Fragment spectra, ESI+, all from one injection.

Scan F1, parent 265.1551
83.061:4; 84.045:16 <C4H6NO+>; 86.097:5 <C5H12N+>; 91.055:13 <C7H7+>; 99.044:7 <C5H7O2+>; 109.065:5 <C7H9O+>; 120.081:61 <C8H10N+>; 121.084:8
123.080:4; 125.060:4; 129.066:13 <C5H9N2O2+>; 130.050:89 <C5H8NO3+>; 131.054:6; 136.076:13 <C8H10NO+>; 147.076:12 <C5H11N2O3+>; 153.054:5 <C8H9O3+>
166.086:100 <C9H12NO2+ (C5H9NO lost)>; 167.089:12; 185.081:8; 205.083:36; 206.087:6; 207.101:6 <C12H15O3+ (C2H6N2 lost)>; 209.078:6; 209.117:8 <C12H17O3+ (C2H4N2 lost)>
219.151:5; 249.109:5; 249.147:4; 265.152:26
Annotation: Ion formula probably C14H21N2O3+. A better scan would help confirm this. Confidence 0.68. tR 1.8 min.

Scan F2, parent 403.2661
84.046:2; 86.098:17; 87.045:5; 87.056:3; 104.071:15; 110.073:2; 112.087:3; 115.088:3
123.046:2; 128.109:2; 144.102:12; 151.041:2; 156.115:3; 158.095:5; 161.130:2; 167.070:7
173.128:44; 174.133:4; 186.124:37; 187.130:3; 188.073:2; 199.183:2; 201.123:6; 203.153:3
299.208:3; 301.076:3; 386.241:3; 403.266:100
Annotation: Small ions: 144.102 C7H14NO2+, 104.071 C4H10NO2+, 87.056 C3H7N2O+, 87.045 C4H7O2+. Formula: undetermined. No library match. tR 1.6 min.

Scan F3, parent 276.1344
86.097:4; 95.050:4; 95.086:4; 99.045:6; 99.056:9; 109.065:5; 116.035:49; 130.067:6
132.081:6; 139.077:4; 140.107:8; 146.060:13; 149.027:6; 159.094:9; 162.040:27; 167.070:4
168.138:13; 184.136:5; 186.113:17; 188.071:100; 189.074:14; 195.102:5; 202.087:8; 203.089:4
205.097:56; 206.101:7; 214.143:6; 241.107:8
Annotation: Candidate ion formulas, none certain: C14H18N3O3+, score 0.56. Top candidate: [M+H]+ of C14H17N3O3. If C14H18N3O3+: main product ions: 205.097 C11H13N2O2+, 202.087 C12H12NO2+, 195.102 C11H15O3+, 188.071 C11H10NO2+, 167.070 C9H11O3+, 146.060 C9H8NO+, 140.107 C8H14NO+, 132.081 C9H10N+, 116.035 C4H6NO3+, 109.065 C7H9O+, 99.056 C4H7N2O+, 99.045 C5H7O2+, 95.086 C7H11+, 95.050 C6H7O+, 86.097 C5H12N+. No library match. tR 1.7 min.

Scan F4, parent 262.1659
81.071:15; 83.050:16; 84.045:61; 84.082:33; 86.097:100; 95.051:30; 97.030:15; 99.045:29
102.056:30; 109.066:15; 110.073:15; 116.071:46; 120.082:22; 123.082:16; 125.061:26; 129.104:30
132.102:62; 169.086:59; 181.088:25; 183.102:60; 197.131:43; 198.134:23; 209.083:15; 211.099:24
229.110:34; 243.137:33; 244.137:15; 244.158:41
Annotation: Small ions: 132.102 C6H14NO2+, 116.071 C5H10NO2+, 86.097 C5H12N+, 84.045 C4H6NO+. Candidate ion formulas, none certain: C12H24NO5+, score 0.37. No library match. tR 0.9 min.

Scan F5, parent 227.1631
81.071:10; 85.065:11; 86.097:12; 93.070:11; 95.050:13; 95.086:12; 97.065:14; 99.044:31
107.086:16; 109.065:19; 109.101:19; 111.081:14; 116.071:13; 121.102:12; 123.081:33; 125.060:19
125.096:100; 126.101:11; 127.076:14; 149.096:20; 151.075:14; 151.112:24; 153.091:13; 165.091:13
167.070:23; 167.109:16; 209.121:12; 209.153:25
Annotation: Precursor loses H2O to 209.153. Small ions: 151.112 C10H15O+, 127.076 C7H11O2+, 125.060 C7H9O2+, 121.102 C9H13+, 111.081 C7H11O+, 109.101 C8H13+, 109.065 C7H9O+, 107.086 C8H11+, 99.044 C5H7O2+, 97.065 C6H9O+, 95.086 C7H11+, 95.050 C6H7O+, 93.070 C7H9+, 85.065 C5H9O+, 81.071 C6H9+. Formula: undetermined. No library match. tR 1.6 min.

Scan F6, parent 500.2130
137.060:100 <C8H9O2+>; 138.063:10
Annotation: [M+NH4]+ of C23H30O11; a weak lead is COc1cc(C(CO)C(O)c2ccc(OC3OC(CO)C(O)C(O)C3O)c(OC)c2)ccc1O or something close to it. Confidence 0.51. tR 1.7 min.
Chance of each structure for C23H30O11 [M+NH4]+: Hovetrichoside A, COc1cc(C(CO)C(OC2OC(CO)C(O)C(O)C2O)c2ccc(O)c(OC)c2)ccc1O 12%; COc1cc(C(CO)C(O)c2ccc(OC3OC(CO)C(O)C(O)C3O)c(OC)c2)ccc1O 11%; other 77%

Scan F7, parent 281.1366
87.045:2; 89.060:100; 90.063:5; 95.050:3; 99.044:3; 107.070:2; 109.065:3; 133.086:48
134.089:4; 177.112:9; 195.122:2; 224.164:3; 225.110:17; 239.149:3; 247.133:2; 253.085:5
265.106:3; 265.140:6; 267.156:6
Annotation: Small ions: 133.086 C6H13O3+, 89.060 C4H9O2+. Formula: undetermined. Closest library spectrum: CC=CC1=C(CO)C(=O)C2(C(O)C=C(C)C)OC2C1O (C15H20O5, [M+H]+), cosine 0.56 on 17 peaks; too weak to name it. tR 1.6 min.

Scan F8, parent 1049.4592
121.065:3; 131.049:6 <C9H7O+>; 133.065:26 <C9H9O+>; 134.068:2; 135.080:4; 137.060:100 <C8H9O2+>; 138.063:8; 145.065:3
147.080:3; 149.059:3; 151.075:9 <C9H11O2+>; 163.075:56 <C10H11O2+>; 164.079:5; 175.075:2; 189.091:5 <C12H13O2+>; 203.106:7 <C13H15O2+>
263.106:4; 295.133:22 <C19H19O3+>; 296.136:4; 327.159:42 <C20H23O4+>; 328.162:9; 345.169:7 <C20H25O5+>; 527.246:2
Annotation: Ion formula probably C52H73O22+. Confidence 0.89. tR 2.7 min.
Chance of each structure for C26H36O11 [2M+H]+: Secoisolariciresinol monoglucoside, COc1cc(CC(CO)C(COC2OC(CO)C(O)C(O)C2O)Cc2ccc(O)c(OC)c2)ccc1O 30%; COc1cc(CC(CO)C(CO)Cc2ccc(OC3OC(CO)C(O)C(O)C3O)c(OC)c2)ccc1O 3%; other 67%

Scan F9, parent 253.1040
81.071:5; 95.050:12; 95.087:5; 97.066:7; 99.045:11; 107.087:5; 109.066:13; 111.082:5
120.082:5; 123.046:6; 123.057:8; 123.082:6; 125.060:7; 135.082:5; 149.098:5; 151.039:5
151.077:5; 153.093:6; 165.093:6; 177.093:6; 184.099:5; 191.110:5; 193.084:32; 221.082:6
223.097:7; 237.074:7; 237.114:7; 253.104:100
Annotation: Precursor loses C2H4O2 to 193.084. Small ions: 125.060 C7H9O2+, 99.045 C5H7O2+, 95.050 C6H7O+. Formula: undetermined. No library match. tR 1.5 min.

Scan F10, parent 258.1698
93.070:3; 95.050:5 <C6H7O+>; 95.086:3; 97.065:4 <C6H9O+>; 99.044:5 <C5H7O2+>; 99.081:5 <C6H11O+>; 100.040:5; 109.065:5 <C7H9O+>
111.081:4 <C7H11O+>; 123.081:3; 125.060:5 <C7H9O2+>; 129.055:9 <C6H9O3+>; 130.050:5; 139.075:17 <C8H11O2+>; 141.091:4; 146.045:11
156.138:100 <C9H18NO+>; 157.142:5; 167.070:21; 170.057:5; 185.081:6 <C9H13O4+ (C4H11N lost)>; 196.133:15 <C11H18NO2+ (C2H6O2 lost)>; 212.164:5 <C12H22NO2+ (CH2O2 lost)>; 216.160:3
223.096:3; 225.111:3; 241.107:4; 242.138:6 <C12H20NO4+ (CH4 lost)>
Annotation: Ion formula probably C13H24NO4+. Confidence 0.77. tR 1.7 min.

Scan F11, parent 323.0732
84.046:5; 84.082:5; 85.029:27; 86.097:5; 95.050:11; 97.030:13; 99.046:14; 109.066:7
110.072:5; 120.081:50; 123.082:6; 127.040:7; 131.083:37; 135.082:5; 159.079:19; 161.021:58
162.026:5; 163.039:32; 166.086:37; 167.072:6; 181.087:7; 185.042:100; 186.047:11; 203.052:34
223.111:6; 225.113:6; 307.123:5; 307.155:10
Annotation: Precursor loses C6H10O5 to 161.021. Small ions: 120.081 C8H10N+, 85.029 C4H5O2+. Formula: undetermined. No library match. tR 1.5 min.

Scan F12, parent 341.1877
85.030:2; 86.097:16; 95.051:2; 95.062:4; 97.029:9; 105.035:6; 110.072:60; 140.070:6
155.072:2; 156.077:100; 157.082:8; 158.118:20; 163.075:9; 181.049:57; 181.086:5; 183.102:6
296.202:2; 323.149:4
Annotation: Small ions: 158.118 C8H16NO2+, 97.029 C5H5O2+, 86.097 C5H12N+. Formula: undetermined. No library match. tR 1.2 min.

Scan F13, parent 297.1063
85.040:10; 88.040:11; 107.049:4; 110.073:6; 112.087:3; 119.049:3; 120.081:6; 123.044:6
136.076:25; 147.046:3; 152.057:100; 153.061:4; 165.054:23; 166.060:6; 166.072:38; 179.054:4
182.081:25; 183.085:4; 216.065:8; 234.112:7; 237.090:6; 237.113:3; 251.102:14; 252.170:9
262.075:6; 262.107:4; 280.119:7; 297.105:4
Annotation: Precursor loses CH2O2 to 251.102. Small ions: 136.076 C8H10NO+, 123.044 C7H7O2+, 120.081 C8H10N+, 88.040 C3H6NO2+, 85.040 C3H5N2O+. Formula: undetermined. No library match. tR 0.6 min.

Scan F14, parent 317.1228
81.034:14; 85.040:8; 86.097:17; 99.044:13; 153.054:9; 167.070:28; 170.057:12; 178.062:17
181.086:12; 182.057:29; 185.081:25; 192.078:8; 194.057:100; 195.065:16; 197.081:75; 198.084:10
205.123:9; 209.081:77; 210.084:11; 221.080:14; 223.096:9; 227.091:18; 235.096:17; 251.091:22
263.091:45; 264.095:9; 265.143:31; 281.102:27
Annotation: Precursor loses 2 H2O to 281.102, 3 H2O to 263.091, C5H8O4 to 185.081. Small ions: 99.044 C5H7O2+, 86.097 C5H12N+, 85.040 C3H5N2O+, 81.034 C5H5O+. Formula: undetermined. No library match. tR 1.9 min.

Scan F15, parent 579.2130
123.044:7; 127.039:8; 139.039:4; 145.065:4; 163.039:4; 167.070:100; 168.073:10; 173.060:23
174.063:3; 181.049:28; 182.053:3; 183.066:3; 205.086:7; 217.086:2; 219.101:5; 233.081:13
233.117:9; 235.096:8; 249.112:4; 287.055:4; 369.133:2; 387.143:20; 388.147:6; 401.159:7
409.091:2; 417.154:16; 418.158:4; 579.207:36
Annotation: Small ions: 127.039 C6H7O3+, 123.044 C7H7O2+. Candidate ion formulas, none certain: C34H31N2O7+, score 0.12. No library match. tR 2.3 min.

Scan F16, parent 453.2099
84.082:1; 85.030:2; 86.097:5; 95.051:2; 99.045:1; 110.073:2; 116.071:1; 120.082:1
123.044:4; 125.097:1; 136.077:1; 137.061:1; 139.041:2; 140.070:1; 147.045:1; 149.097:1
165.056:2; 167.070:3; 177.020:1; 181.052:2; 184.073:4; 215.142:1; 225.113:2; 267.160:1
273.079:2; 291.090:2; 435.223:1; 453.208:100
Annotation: Small ions: 123.044 C7H7O2+, 116.071 C5H10NO2+, 86.097 C5H12N+. Formula: undetermined. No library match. tR 2.2 min.

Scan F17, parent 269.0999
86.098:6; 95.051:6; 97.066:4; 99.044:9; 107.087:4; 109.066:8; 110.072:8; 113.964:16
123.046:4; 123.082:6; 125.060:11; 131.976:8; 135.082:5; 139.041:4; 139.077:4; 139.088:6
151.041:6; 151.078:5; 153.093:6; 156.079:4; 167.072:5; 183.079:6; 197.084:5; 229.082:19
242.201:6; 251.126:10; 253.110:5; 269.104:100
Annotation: Small ions: 125.060 C7H9O2+, 99.044 C5H7O2+. Formula: undetermined. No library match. tR 1.6 min.

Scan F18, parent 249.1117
83.086:33 <C6H11+>; 85.065:5 <C5H9O+>; 93.070:5 <C7H9+>; 95.086:8 <C7H11+>; 99.044:7 <C5H7O2+>; 109.065:7 <C7H9O+>; 111.081:22 <C7H11O+>; 121.065:6 <C8H9O+>
121.101:6 <C9H13+>; 123.080:5; 129.070:6 <C10H9+>; 131.086:16 <C10H11+>; 145.101:7 <C11H13+>; 149.096:8 <C10H13O+>; 157.086:12 <C8H13O3+ (C6H4O lost)>; 159.080:21 <C11H11O+ (C3H6O3 lost)>
161.096:8 <C11H13O+ (C3H4O3 lost)>; 173.096:7 <C12H13O+ (C2H4O3 lost)>; 175.097:34; 187.075:15 <C12H11O2+ (C2H6O2 lost)>; 189.091:11 <C12H13O2+ (C2H4O2 lost)>; 191.106:11; 204.078:8 <C12H12O3+•>; 213.112:35
214.115:5; 231.104:7; 231.126:17; 249.112:100 <precursor>
Annotation: Ion formula C14H17O4+; adduct and structure open. Confidence 0.94. tR 2.3 min.

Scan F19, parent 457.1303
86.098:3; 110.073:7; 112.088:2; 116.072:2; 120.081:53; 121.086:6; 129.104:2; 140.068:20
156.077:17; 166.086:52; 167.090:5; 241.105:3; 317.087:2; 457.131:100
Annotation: Small ions: 156.077 C6H10N3O2+, 120.081 C8H10N+. Formula: undetermined. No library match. tR 0.6 min.

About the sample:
Species: Homo sapiens
Mass spectrometer: Q Exactive
Sample metadata: material: skin swab
Data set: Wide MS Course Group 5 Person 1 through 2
